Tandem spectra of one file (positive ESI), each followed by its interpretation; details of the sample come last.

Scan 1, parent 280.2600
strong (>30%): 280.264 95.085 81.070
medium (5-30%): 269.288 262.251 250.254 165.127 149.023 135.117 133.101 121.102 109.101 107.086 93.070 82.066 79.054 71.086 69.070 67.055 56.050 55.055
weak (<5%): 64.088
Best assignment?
Precursor loses H2O to 262.251. By mass alone: 79.054 C6H7+, 71.086 C5H11+, 69.070 C5H9+, 67.055 C5H7+, 56.050 C3H6N+, 55.055 C4H7+. No formula scored well. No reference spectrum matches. Eluted at 5.4 min.

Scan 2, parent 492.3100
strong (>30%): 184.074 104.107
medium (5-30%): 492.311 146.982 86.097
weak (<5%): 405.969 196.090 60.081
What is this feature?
Tentatively the lipid LPC 16:2 (C24H46NO7P, [M+H]+). Eluted at 5.4 min.
Peak formulas, by exact mass: 492.311 = C24H47NO7P+ (precursor) | 184.074 = C5H15NO4P+ | 104.107 = C5H14NO+ | 86.097 = C5H12N+ | 60.081 = C3H10N+

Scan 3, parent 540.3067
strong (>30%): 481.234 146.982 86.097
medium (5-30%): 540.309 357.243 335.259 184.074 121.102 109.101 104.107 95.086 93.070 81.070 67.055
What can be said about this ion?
Tentatively the lipid LPC 18:3 (C26H48NO7P, [M+Na]+). Eluted at 5.6 min.
Peak formulas, by exact mass: 540.309 = C26H48NNaO7P+ (precursor) | 481.234 = C23H39NaO7P+ loss of C3H9N | 357.243 = C23H33O3+ | 335.259 = C21H35O3+ | 146.982 = C2H5NaO4P+ | 121.102 = C9H13+ | 109.101 = C8H13+ | 104.107 = C5H14NO+ | 95.086 = C7H11+ | 93.070 = C7H9+ | 86.097 = C5H12N+ | 81.070 = C6H9+ | 67.055 = C5H7+

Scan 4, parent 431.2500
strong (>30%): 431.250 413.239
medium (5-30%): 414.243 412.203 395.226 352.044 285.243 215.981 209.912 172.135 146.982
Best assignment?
Best ion formula, uncertain: C28H32FN2O+. A better scan would help confirm this. Eluted at 5.6 min.
Peak formulas, by exact mass: 431.250 = C28H32FN2O+ (precursor) | 413.239 = C28H30FN2+ loss of H2O | 395.226 = C28H29NO+•

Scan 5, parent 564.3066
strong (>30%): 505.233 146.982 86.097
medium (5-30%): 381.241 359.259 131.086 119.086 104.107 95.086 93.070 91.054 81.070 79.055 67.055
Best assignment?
Likely the lipid LPC 20:5 (C28H48NO7P, [M+Na]+). Eluted at 5.6 min.
Peak formulas, by exact mass: 505.233 = C25H39NaO7P+ loss of C3H9N | 359.259 = C23H35O3+ | 146.982 = C2H5NaO4P+ | 131.086 = C10H11+ | 119.086 = C9H11+ | 104.107 = C5H14NO+ | 95.086 = C7H11+ | 93.070 = C7H9+ | 91.054 = C7H7+ | 86.097 = C5H12N+ | 81.070 = C6H9+ | 79.055 = C6H7+ | 67.055 = C5H7+

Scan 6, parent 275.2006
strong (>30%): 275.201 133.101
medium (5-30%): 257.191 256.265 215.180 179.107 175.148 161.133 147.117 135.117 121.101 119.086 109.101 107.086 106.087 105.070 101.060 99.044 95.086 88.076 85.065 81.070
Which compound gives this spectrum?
Precursor loses H2O to 257.191, C2H4O2 to 215.180. By mass alone: 161.133 C12H17+, 147.117 C11H15+, 135.117 C10H15+, 133.101 C10H13+, 121.101 C9H13+, 119.086 C9H11+, 109.101 C8H13+, 107.086 C8H11+, 105.070 C8H9+, 101.060 C5H9O2+, 99.044 C5H7O2+, 95.086 C7H11+, 85.065 C5H9O+, 81.070 C6H9+. No formula scored well. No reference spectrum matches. Eluted at 5.6 min.

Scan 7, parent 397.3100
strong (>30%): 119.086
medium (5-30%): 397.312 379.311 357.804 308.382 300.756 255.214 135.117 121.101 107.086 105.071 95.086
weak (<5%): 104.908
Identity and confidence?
Best ion formula, uncertain: C27H41O2+. Eluted at 5.6 min.
Peak formulas, by exact mass: 397.312 = C27H41O2+ (precursor) | 135.117 = C10H15+ | 121.101 = C9H13+ | 119.086 = C9H11+ | 107.086 = C8H11+ | 105.071 = C8H9+ | 95.086 = C7H11+

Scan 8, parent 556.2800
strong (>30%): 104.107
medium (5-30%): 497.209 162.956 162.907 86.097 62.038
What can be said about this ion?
Likely the lipid LPC 18:3 (C26H48NO7P, [M+K]+). Eluted at 5.6 min.
Peak formulas, by exact mass: 497.209 = C23H39KO7P+ loss of C3H9N | 162.956 = C2H5KO4P+ | 104.107 = C5H14NO+ | 86.097 = C5H12N+

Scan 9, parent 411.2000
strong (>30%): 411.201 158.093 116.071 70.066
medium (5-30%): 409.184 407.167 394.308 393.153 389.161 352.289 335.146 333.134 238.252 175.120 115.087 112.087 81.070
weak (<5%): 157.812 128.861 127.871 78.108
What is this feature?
By mass alone: 116.071 C5H10NO2+, 115.087 C5H11N2O+, 112.087 C5H10N3+, 81.070 C6H9+, 70.066 C4H8N+. Commonly read as 70.066 (proline immonium), though other structures fit. No formula scored well. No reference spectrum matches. Eluted at 5.7 min.

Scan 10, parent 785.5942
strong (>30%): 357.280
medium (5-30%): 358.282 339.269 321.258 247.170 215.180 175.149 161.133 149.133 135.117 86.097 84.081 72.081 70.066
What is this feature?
By mass alone: 161.133 C12H17+, 149.133 C11H17+, 135.117 C10H15+, 86.097 C5H12N+, 84.081 C5H10N+, 72.081 C4H10N+, 70.066 C4H8N+. No formula scored well. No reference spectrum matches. Eluted at 5.7 min.

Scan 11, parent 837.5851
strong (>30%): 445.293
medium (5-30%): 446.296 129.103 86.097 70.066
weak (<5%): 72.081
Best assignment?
By mass alone: 86.097 C5H12N+, 70.066 C4H8N+. No formula scored well. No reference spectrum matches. Eluted at 5.7 min.

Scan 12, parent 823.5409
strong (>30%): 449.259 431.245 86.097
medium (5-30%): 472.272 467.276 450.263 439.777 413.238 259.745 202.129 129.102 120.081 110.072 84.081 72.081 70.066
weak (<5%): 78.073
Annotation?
By mass alone: 120.081 C8H10N+, 110.072 C5H8N3+, 86.097 C5H12N+, 84.081 C5H10N+, 72.081 C4H10N+, 70.066 C4H8N+. Commonly read as 86.097 (leucine or isoleucine immonium), 70.066 (proline immonium), though other structures fit. No formula scored well. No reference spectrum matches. Eluted at 5.7 min.

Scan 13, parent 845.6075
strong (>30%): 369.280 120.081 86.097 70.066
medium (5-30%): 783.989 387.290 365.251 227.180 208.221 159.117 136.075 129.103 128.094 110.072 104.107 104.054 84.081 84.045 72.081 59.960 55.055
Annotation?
By mass alone: 159.117 C12H15+, 120.081 C8H10N+, 104.107 C5H14NO+, 86.097 C5H12N+, 84.081 C5H10N+, 84.045 C4H6NO+, 72.081 C4H10N+, 70.066 C4H8N+, 55.055 C4H7+. Commonly read as 120.081 (phenylalanine immonium), 86.097 (leucine or isoleucine immonium), 70.066 (proline immonium), though other structures fit. No formula scored well. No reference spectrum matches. Eluted at 5.7 min.

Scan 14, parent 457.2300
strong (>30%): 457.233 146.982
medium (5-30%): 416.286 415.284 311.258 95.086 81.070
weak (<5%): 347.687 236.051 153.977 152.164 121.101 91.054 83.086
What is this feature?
By mass alone: 121.101 C9H13+, 95.086 C7H11+, 83.086 C6H11+, 81.070 C6H9+. No formula scored well. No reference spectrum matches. Eluted at 5.7 min.

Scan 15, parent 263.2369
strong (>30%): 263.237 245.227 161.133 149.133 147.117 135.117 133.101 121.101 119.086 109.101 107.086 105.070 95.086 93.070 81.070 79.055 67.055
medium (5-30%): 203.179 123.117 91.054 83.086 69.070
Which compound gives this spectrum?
Composition C18H31O+; not identified further. Class: Fatty Acyls. Eluted at 5.8 min.
Peak formulas, by exact mass: 263.237 = C18H31O+ (precursor) | 245.227 = C18H29+ loss of H2O | 203.179 = C15H23+ loss of C3H8O | 161.133 = C12H17+ | 149.133 = C11H17+ | 147.117 = C11H15+ | 135.117 = C10H15+ | 133.101 = C10H13+ | 123.117 = C9H15+ | 121.101 = C9H13+ | 119.086 = C9H11+ | 109.101 = C8H13+ | 107.086 = C8H11+ | 105.070 = C8H9+ | 95.086 = C7H11+ | 93.070 = C7H9+ | 91.054 = C7H7+ | 83.086 = C6H11+ | 81.070 = C6H9+ | 79.055 = C6H7+ | 69.070 = C5H9+ | 67.055 = C5H7+

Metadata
Organism: Mus musculus
Acquired on: Q Exactive
Method: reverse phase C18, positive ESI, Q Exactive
Extract: methanol-water (1:1)
Material: duodenum
Project: ABX 3D Mouse Plates 1-16
Accession: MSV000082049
